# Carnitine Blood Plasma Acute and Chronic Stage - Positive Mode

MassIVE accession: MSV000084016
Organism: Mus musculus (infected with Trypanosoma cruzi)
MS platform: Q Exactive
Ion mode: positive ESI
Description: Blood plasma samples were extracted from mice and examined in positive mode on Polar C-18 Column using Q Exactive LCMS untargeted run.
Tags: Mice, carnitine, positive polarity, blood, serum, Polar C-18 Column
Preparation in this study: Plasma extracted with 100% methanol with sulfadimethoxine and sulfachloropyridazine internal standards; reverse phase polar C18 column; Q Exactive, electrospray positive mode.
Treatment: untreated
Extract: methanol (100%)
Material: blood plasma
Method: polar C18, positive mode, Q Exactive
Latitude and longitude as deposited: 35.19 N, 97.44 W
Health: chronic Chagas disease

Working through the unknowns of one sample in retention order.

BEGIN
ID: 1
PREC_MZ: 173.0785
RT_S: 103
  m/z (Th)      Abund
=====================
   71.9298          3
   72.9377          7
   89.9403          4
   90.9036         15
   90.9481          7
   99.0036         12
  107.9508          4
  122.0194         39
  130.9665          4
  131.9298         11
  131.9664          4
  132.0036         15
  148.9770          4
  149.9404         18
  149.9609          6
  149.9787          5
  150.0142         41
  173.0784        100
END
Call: The ion is C6H14NaO4+. Another ion of the same compound would help confirm this. Much of the strong signal is not assigned to this ion.

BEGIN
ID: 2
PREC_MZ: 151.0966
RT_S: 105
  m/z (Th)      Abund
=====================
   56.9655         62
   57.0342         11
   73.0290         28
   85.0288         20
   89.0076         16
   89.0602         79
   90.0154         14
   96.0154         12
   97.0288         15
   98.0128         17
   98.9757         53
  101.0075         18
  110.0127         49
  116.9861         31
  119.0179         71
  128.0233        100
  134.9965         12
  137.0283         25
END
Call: The ion is C6H15O4+. Much of the strong signal is not assigned to this ion.

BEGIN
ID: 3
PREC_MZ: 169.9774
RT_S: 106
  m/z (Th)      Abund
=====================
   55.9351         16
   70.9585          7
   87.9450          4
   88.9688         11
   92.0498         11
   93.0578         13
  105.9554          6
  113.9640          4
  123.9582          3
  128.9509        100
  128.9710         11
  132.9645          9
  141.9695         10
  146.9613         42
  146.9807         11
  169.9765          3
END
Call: Reads as inorganic or metal-containing ion.

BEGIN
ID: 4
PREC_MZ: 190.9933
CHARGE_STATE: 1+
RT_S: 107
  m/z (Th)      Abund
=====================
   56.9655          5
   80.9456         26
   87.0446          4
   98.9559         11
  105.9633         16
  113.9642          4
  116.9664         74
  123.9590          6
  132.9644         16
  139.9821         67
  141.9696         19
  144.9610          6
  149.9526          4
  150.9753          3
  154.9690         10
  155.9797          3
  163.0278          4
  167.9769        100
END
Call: Reads as inorganic or metal-containing ion.

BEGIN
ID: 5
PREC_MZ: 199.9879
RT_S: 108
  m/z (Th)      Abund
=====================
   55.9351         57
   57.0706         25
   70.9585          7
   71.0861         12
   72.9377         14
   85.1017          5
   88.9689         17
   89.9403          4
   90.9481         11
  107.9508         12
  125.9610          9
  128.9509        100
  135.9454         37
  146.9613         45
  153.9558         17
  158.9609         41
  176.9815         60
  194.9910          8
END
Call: Reads as inorganic or metal-containing ion.

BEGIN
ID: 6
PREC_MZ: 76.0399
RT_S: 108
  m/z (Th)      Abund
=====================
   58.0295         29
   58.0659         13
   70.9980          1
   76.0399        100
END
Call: Best ion formula, uncertain: C2H6NO2+.
Structure candidates for C2H5NO2 [M+H]+, most likely first: Glycine, NCC(=O)O 7%; 2-hydroxyacetamide, NC(=O)CO 4%; other 89%
Peak assignments: m/z 58.0295 C2H4NO+ (loss of H2O); m/z 76.0399 precursor

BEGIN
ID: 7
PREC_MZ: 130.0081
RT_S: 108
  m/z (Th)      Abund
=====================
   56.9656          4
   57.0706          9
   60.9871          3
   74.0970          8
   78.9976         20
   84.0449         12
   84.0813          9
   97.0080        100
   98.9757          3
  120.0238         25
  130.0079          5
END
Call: Likely aluminium adduct ion: AlC3H5NO3+.

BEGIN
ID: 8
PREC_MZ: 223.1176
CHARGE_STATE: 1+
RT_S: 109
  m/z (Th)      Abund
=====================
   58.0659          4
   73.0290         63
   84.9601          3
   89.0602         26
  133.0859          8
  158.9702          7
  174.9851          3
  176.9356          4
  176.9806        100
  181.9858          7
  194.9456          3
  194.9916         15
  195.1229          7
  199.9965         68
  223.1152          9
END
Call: The ion is C9H19O6+. Much of the strong signal is not assigned to this ion.
